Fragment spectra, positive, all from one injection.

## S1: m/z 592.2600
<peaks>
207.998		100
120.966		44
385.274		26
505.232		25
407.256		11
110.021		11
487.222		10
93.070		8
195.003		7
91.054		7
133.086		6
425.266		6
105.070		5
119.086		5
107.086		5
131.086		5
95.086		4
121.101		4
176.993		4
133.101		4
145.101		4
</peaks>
Probably LPS 22:6, C28H44NO9P, as [M+Na]+. Estimated probability 0.78. Elutes at 11.8 min.
Fragment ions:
  91.054 C7H7+
  93.070 C7H9+
  95.086 C7H11+
  105.070 C8H9+
  107.086 C8H11+
  110.021 C3H5NNaO2+
  119.086 C9H11+
  121.101 C9H13+
  131.086 C10H11+
  133.086 C6H13O3+
  176.993 C3H7NaO5P+
  195.003 C3H9NaO6P+
  207.998 C3H8NNaO6P+

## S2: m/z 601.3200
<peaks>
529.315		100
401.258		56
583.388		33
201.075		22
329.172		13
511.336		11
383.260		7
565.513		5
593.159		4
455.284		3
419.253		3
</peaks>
The ion is C30H49O12+. This scan alone may not settle the call. Much of the strong signal is not assigned to this ion. Elutes at 9.1 min.

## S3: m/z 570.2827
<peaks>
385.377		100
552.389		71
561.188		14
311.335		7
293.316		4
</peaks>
The ion is C28H45NO9P+. This scan alone may not settle the call. Much of the strong signal is not assigned to this ion. Elutes at 10.8 min.

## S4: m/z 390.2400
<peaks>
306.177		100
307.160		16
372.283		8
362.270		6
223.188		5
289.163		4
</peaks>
The ion is C21H32N3O4+. This scan alone may not settle the call. Much of the strong signal is not assigned to this ion. Elutes at 10.0 min.

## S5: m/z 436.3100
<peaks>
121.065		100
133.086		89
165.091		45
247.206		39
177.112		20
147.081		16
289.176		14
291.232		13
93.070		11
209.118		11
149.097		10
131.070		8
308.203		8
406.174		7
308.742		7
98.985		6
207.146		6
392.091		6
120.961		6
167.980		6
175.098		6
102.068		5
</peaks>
By mass alone: 149.097 C10H13O+, 93.070 C7H9+. No formula scored well. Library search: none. Elutes at 10.5 min.

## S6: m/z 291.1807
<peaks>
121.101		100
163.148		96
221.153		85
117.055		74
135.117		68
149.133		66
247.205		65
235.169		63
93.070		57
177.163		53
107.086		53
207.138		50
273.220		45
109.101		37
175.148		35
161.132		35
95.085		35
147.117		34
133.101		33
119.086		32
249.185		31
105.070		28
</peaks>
Candidate ion formulas, none certain: C14H27O6+, score 0.58. Top candidate: [M+H]+ of C14H26O6. If C14H27O6+: fragments: 207.138 C13H19O2+, 177.163 C13H21+, 175.148 C13H19+, 163.148 C12H19+, 161.132 C12H17+, 149.133 C11H17+, 147.117 C11H15+, 135.117 C10H15+, 133.101 C10H13+, 121.101 C9H13+, 119.086 C9H11+, 117.055 C5H9O3+, 109.101 C8H13+, 107.086 C8H11+, 105.070 C8H9+, 95.085 C7H11+, 93.070 C7H9+. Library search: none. Elutes at 11.4 min.

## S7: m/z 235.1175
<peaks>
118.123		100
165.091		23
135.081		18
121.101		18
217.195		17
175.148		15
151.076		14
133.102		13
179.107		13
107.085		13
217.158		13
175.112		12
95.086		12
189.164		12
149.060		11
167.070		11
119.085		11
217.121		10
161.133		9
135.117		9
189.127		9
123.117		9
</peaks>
By mass alone: 123.117 C9H15+, 95.086 C7H11+. No formula scored well. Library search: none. Elutes at 11.8 min.

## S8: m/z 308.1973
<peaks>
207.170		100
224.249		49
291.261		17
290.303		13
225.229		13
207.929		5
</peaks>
Best ion formula, uncertain: C16H26N3O3+. This scan alone may not settle the call. Elutes at 10.0 min.

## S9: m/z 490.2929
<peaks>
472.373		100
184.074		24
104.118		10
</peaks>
The ion is C24H45NO7P+. This scan alone may not settle the call. Much of the strong signal is not assigned to this ion. Elutes at 10.7 min.

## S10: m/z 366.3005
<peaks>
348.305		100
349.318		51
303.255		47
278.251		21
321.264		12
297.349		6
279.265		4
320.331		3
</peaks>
Best ion formula, uncertain: C22H40NO3+. Much of the strong signal is not assigned to this ion. Elutes at 11.1 min.

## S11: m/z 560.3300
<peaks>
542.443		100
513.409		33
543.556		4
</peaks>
The ion is C28H51NO8P+. This scan alone may not settle the call. Much of the strong signal is not assigned to this ion. Elutes at 9.4 min.

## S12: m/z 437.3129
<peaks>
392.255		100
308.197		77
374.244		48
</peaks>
Best ion formula, uncertain: C23H41N4O4+. Estimated probability 0.54. Elutes at 10.5 min.
Fragment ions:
  308.197 C16H26N3O3+
  374.244 C21H32N3O3+ (C2H9NO lost)
  392.255 C21H34N3O4+ (C2H7N lost)

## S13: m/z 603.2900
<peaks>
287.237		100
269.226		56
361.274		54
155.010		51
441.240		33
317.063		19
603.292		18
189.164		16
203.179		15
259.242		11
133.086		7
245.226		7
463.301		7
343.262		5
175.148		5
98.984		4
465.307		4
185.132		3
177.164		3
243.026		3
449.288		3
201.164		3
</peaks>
Best ion formula, uncertain: C29H48O11P+. Estimated probability 0.69. Elutes at 11.2 min.
Fragment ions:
  98.984 H4O4P+
  133.086 C6H13O3+
  155.010 C3H8O5P+
  175.148 C13H19+
  189.164 C14H21+
  203.179 C15H23+
  245.226 C18H29+
  259.242 C19H31+
  269.226 C20H29+
  287.237 C20H31O+
  343.262 C23H35O2+
  361.274 C23H37O3+
  441.240 C23H38O6P+
  603.292 precursor

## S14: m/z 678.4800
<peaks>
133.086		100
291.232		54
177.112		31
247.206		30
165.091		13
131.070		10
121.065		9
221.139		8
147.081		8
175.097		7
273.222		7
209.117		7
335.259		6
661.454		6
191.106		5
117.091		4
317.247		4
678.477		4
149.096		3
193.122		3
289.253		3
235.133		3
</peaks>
[M+NH4]+ of C35H64O11; a weak lead is CCCCCCCCCc1ccc(OCCOCCOCCOCCOCCOCCOCCOCCOCCOCCO)cc1 or something close to it. Likely class: Phenol ethers. Estimated probability 0.53. Elutes at 11.2 min.
Ranked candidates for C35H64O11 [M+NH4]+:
  CCCCCCCCCc1ccc(OCCOCCOCCOCCOCCOCCOCCOCCOCCOCCO)cc1 0.18
  CC(C)CC(C)CC(C)c1ccc(OCCOCCOCCOCCOCCOCCOCCOCCOCCOCCO)cc1 0.06
  CCC(C)CCC(CC)c1ccc(OCCOCCOCCOCCOCCOCCOCCOCCOCCOCCO)cc1 0.06
  CCCCCCC(C)(C)c1ccc(OCCOCCOCCOCCOCCOCCOCCOCCOCCOCCO)cc1 0.04
  CC(C)CCCCCCc1ccc(OCCOCCOCCOCCOCCOCCOCCOCCOCCOCCO)cc1 0.03
  something else 0.63
Fragment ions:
  121.065 C8H9O+
  131.070 C6H11O3+
  133.086 C6H13O3+
  147.081 C10H11O+
  165.091 C10H13O2+
  175.097 C8H15O4+
  177.112 C8H17O4+
  191.106 C12H15O2+
  209.117 C12H17O3+
  221.139 C10H21O5+
  247.206 C17H27O+
  273.222 C19H29O+
  291.232 C19H31O2+
  335.259 C21H35O3+
  661.454 C35H65O11+ (NH3 lost)
  678.477 precursor

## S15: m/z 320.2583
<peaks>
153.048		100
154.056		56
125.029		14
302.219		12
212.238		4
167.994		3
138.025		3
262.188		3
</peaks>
Best ion formula, uncertain: C20H34NO2+. Much of the strong signal is not assigned to this ion. Elutes at 11.7 min.

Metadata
Source: Mus musculus; MERS coronavirus
MS platform: LTQ Orbitrap Velos
Preparation in this study: MPLEx chloroform/methanol extraction of lung homogenate; lipid (organic) phase analysed by LC-MS/MS on an LTQ Orbitrap Velos, positive mode, HSS T3 column.
Treatment: icMERS-CoV MA1 infection, 5x10^6 pfu
Dose: 5x10^6 pfu
Method: lipidomics LC-MS/MS positive mode, LTQ Orbitrap Velos, HSS T3
Strain: C57BL/6J-hDPP4
Time: day 7
Material: lung
Title: Mouse lung lipidome response to an icMERS coronavirus MM001
MassIVE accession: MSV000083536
